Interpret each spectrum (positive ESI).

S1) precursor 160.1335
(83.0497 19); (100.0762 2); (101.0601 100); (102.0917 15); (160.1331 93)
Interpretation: Ion C8H18NO2+, likely [M]+ of C8H18NO2; structure open. Observed at 0.3 min.
Peaks: m/z 83.0497 C5H7O+ loss of C3H11NO; m/z 101.0601 C5H9O2+ loss of C3H9N; m/z 102.0917 C5H12NO+ loss of C3H6O; m/z 160.1331 precursor
Chance of each structure for C8H18NO2 [M]+: (2-hydroxy-4-oxopentyl)-trimethylazanium, CC(=O)CC(O)C[N+](C)(C)C, p=0.46; not listed, p=0.54

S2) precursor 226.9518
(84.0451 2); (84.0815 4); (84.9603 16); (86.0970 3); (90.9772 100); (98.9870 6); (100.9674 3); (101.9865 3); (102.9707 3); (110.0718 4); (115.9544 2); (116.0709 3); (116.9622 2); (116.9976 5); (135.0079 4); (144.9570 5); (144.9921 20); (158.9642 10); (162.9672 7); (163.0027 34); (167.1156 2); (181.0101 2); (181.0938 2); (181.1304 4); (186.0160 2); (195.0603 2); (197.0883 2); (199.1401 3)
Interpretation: Likely inorganic or metal-containing ion. A better scan would help confirm this. Observed at 0.3 min.

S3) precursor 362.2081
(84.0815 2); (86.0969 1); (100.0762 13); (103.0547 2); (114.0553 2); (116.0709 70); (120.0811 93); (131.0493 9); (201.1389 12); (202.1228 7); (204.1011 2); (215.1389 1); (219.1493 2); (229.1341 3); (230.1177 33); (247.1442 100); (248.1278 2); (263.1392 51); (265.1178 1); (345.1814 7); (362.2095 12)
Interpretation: Tentatively Val-Phe-Pro, CC(C)C(N)C(=O)NC(Cc1ccccc1)C(=O)N1CCCC1C(=O)O or a related isomer (C19H27N3O4, [M+H]+). Observed at 0.3 min.
Peaks: m/z 100.0762 C5H10NO+; m/z 116.0709 C5H10NO2+; m/z 120.0811 C8H10N+; m/z 131.0493 C9H7O+; m/z 201.1389 C13H17N2+; m/z 202.1228 C13H16NO+; m/z 230.1177 C14H16NO2+; m/z 247.1442 C14H19N2O2+; m/z 263.1392 C14H19N2O3+ loss of C5H9NO; m/z 345.1814 C19H25N2O4+ loss of NH3; m/z 362.2095 precursor

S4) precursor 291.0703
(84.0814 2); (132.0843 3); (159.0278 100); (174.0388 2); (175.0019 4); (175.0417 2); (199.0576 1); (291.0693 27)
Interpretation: [M+Na]+ of C10H12N4O5, probably Inosine, O=c1nc[nH]c2c1ncn2C1OC(CO)C(O)C1O. Observed at 0.3 min.
Peaks: m/z 159.0278 C5H4N4NaO+; m/z 291.0693 precursor
Chance of each structure for C10H12N4O5 [M+Na]+: Inosine, O=c1nc[nH]c2c1ncn2C1OC(CO)C(O)C1O, p=0.81; not listed, p=0.19

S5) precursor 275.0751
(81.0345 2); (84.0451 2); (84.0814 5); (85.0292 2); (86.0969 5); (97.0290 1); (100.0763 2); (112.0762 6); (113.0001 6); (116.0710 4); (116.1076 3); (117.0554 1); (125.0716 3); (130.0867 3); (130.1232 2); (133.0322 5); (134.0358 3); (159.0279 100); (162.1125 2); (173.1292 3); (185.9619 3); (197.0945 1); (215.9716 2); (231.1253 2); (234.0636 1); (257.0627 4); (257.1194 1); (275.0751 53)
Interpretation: Tentatively Deoxyinosine, O=c1[nH]cnc2c1ncn2C1CC(O)C(CO)O1 (C10H12N4O4, [M+Na]+). Observed at 0.4 min.
Peaks: m/z 84.0814 C5H10N+; m/z 112.0762 C6H10NO+; m/z 116.0710 C5H10NO2+; m/z 159.0279 C5H4N4NaO+; m/z 275.0751 precursor
Chance of each structure for C10H12N4O4 [M+Na]+: Deoxyinosine, O=c1[nH]cnc2c1ncn2C1CC(O)C(CO)O1, p=0.57; not listed, p=0.43

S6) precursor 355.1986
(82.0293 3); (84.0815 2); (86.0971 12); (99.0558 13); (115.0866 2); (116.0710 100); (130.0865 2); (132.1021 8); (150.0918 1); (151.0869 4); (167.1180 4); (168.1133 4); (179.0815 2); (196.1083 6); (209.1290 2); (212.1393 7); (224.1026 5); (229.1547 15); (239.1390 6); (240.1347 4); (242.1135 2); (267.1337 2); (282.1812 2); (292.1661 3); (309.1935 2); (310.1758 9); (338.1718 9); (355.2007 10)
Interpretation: Tentative composition C16H27N4O5+. Observed at 0.4 min.
Peaks: m/z 86.0971 C5H12N+; m/z 99.0558 C4H7N2O+; m/z 116.0710 C5H10NO2+; m/z 132.1021 C6H14NO2+; m/z 151.0869 C8H11N2O+; m/z 167.1180 C9H15N2O+; m/z 196.1083 C9H14N3O2+; m/z 212.1393 C10H18N3O2+; m/z 229.1547 C11H21N2O3+; m/z 239.1390 C12H19N2O3+; m/z 338.1718 C16H24N3O5+ loss of NH3; m/z 355.2007 precursor

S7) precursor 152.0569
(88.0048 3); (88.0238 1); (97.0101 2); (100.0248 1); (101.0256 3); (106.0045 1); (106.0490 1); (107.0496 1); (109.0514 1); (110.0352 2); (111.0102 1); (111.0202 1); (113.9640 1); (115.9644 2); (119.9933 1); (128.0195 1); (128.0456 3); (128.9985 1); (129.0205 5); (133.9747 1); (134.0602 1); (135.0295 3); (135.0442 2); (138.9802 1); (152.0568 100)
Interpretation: Tentative composition C5H6N5O+. Observed at 0.4 min.

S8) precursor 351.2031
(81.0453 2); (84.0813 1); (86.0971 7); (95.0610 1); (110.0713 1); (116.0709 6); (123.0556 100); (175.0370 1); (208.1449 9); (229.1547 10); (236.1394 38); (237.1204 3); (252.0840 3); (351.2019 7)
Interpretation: Ion C17H27N4O4+, likely [M+H]+ of C17H26N4O4; structure open. Observed at 0.4 min.
Peaks: m/z 86.0971 C5H12N+; m/z 116.0709 C5H10NO2+; m/z 123.0556 C6H7N2O+; m/z 208.1449 C11H18N3O+; m/z 229.1547 C11H21N2O3+; m/z 236.1394 C12H18N3O2+; m/z 351.2019 precursor

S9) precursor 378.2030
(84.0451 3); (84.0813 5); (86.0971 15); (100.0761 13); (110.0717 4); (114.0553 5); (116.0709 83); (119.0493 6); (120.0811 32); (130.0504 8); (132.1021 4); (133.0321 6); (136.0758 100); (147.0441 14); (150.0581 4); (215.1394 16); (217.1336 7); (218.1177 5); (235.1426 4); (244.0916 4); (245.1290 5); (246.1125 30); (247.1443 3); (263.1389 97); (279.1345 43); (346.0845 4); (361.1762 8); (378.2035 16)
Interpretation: Tentatively Val-Tyr-Pro, CC(C)C(N)C(=O)NC(Cc1ccc(O)cc1)C(=O)N1CCCC1C(=O)O or a related isomer (C19H27N3O5, [M+H]+). Class: Carboxylic acids and derivatives. Observed at 0.4 min.
Peaks: m/z 84.0813 C5H10N+; m/z 86.0971 C5H12N+; m/z 100.0761 C5H10NO+; m/z 114.0553 C5H8NO2+; m/z 116.0709 C5H10NO2+; m/z 119.0493 C8H7O+; m/z 120.0811 C8H10N+; m/z 130.0504 C5H8NO3+; m/z 136.0758 C8H10NO+; m/z 147.0441 C9H7O2+; m/z 215.1394 C10H19N2O3+; m/z 217.1336 C13H17N2O+; m/z 218.1177 C13H16NO2+; m/z 245.1290 C14H17N2O2+; m/z 246.1125 C14H16NO3+; m/z 263.1389 C14H19N2O3+; m/z 279.1345 C14H19N2O4+ loss of C5H9NO; m/z 361.1762 C19H25N2O5+ loss of NH3; m/z 378.2035 precursor
Chance of each structure for C19H27N3O5 [M+H]+: Val-Tyr-Pro, CC(C)C(N)C(=O)NC(Cc1ccc(O)cc1)C(=O)N1CCCC1C(=O)O, p=0.13; NCCCCC(=O)NC(Cc1ccc(O)cc1)C(=O)N1CCCC1C(=O)O (in silico), p=0.11; Tyr-Val-Pro, CC(C)C(NC(=O)C(N)Cc1ccc(O)cc1)C(=O)N1CCCC1C(=O)O, p=0.07; not listed, p=0.69

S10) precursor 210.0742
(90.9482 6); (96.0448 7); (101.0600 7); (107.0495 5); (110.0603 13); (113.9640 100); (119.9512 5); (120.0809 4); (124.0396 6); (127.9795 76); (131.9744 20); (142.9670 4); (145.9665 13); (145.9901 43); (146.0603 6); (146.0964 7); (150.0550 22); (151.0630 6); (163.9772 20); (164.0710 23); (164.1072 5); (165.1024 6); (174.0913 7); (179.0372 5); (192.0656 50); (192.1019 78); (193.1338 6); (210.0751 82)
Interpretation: Tentative composition C8H13NNaO4+. Another ion of the same compound would help confirm this. Observed at 0.4 min.

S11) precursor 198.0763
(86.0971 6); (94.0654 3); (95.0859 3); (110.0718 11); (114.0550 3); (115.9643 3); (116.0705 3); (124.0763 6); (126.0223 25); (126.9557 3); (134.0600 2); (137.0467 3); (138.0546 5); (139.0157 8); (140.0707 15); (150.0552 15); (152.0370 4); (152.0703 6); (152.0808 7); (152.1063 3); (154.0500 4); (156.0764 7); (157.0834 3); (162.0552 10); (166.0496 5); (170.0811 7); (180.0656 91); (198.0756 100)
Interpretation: Ion C9H12NO4+, likely [M+H]+ of C9H11NO4; structure open. Observed at 0.4 min.
Peaks: m/z 124.0763 C7H10NO+ loss of C2H2O3; m/z 138.0546 C7H8NO2+ loss of C2H4O2; m/z 140.0707 C7H10NO2+ loss of C2H2O2; m/z 150.0552 C8H8NO2+ loss of CH4O2; m/z 152.0703 C8H10NO2+ loss of CH2O2; m/z 162.0552 C9H8NO2+ loss of 2 H2O; m/z 166.0496 C8H8NO3+ loss of CH4O; m/z 170.0811 C8H12NO3+ loss of CO; m/z 180.0656 C9H10NO3+ loss of H2O; m/z 198.0756 precursor
Chance of each structure for C9H11NO4 [M+H]+: 3-hydroxy-2-(4-hydroxyanilino)propanoic acid, O=C(O)C(CO)Nc1ccc(O)cc1, p=0.22; O=C(O)c1ccc(O)c(NCCO)c1 (in silico), p=0.11; not listed, p=0.67

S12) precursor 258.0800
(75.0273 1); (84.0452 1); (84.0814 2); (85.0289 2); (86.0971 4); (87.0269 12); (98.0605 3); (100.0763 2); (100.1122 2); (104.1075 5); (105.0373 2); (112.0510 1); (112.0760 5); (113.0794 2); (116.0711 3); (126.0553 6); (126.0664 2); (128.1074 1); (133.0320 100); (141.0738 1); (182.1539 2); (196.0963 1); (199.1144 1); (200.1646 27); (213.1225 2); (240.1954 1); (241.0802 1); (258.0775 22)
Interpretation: Low-mass fragments fit 126.0553 C6H8NO2+, 112.0760 C6H10NO+. Ranked ion formulas (unconfirmed): C11H16NO4S+ 0.22. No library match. Observed at 0.4 min.

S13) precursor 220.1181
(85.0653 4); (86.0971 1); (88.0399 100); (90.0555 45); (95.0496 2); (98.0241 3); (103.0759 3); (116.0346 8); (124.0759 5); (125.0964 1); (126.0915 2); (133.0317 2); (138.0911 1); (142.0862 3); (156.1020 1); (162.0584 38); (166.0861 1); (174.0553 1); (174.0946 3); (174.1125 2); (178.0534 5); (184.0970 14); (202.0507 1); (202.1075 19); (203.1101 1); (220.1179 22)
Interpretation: Tentatively pantothenic acid, CC(C)(CO)C(O)C(=O)NCCC(=O)O (C9H17NO5, [M+H]+). Observed at 0.4 min.
Peaks: m/z 88.0399 C3H6NO2+; m/z 90.0555 C3H8NO2+; m/z 116.0346 C4H6NO3+; m/z 124.0759 C7H10NO+ loss of C2H8O4; m/z 184.0970 C9H14NO3+ loss of 2 H2O; m/z 202.1075 C9H16NO4+ loss of H2O; m/z 220.1179 precursor
Chance of each structure for C9H17NO5 [M+H]+: pantothenic acid, CC(C)(CO)C(O)C(=O)NCCC(=O)O, p=0.65; not listed, p=0.35

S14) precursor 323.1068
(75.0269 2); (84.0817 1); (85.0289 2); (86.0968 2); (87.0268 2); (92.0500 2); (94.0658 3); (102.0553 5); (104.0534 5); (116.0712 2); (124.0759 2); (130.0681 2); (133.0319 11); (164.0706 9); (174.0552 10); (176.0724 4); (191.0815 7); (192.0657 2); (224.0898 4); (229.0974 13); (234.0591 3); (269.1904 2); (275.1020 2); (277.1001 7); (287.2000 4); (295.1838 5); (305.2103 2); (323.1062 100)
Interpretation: Low-mass fragments fit 124.0759 C7H10NO+, 116.0712 C5H10NO2+, 102.0553 C4H8NO2+, 94.0658 C6H8N+, 92.0500 C6H6N+, 86.0968 C5H12N+, 85.0289 C4H5O2+. Ranked ion formulas (unconfirmed): C15H19N2O4S+ 0.28. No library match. Observed at 0.4 min.

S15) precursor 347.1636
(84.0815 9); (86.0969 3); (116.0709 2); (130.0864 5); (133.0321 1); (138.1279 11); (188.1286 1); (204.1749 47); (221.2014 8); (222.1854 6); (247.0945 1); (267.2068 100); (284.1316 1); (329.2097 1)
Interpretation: Precursor loses SO3 to 267.2068. Ranked ion formulas (unconfirmed): C15H27N2O5S+ 0.77. The first would be C15H26N2O5S as [M+H]+. Assuming C15H27N2O5S+: peaks explained: 267.2068 C15H27N2O2+, 222.1854 C14H24NO+, 221.2014 C14H25N2+, 204.1749 C14H22N+, 138.1279 C9H16N+, 130.0864 C6H12NO2+, 84.0815 C5H10N+. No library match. Observed at 0.4 min.

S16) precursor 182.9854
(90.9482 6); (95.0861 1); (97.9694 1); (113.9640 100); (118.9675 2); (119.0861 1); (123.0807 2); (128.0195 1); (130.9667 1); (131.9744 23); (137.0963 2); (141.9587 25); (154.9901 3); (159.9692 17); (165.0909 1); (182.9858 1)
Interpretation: Likely inorganic or metal-containing ion. Observed at 0.4 min.

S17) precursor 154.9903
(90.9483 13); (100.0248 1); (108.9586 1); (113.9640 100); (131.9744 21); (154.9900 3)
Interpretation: Likely inorganic or metal-containing ion. Observed at 0.5 min.

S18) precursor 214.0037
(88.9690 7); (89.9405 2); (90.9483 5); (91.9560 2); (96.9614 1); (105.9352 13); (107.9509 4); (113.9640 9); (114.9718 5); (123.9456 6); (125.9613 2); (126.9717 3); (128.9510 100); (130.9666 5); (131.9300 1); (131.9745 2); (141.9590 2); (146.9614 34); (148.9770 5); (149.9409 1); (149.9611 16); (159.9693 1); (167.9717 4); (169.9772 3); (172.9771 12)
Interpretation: Likely inorganic or metal-containing ion. Observed at 0.5 min.

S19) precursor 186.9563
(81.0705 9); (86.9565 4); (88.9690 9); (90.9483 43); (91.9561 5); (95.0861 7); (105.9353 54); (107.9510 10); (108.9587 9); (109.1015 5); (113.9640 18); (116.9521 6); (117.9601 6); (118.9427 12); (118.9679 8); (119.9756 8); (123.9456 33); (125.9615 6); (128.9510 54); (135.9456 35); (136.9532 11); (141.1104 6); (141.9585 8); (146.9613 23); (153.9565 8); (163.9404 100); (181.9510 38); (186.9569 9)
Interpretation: Likely inorganic or metal-containing ion. Observed at 0.6 min.

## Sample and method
Organism or sample type: Mus musculus
Acquired on: Q Exactive
Study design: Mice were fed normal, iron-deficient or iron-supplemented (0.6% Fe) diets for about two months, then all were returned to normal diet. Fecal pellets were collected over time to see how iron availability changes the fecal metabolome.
Material: feces
Treatment: iron-supplemented diet (0.6% Fe)
Extract: methanol-water (4:1)
Method: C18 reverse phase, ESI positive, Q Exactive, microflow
Diet phase: returned to normal diet
Health: healthy
Time: day 8
Dataset: 09182020 Mouse diet study microflow
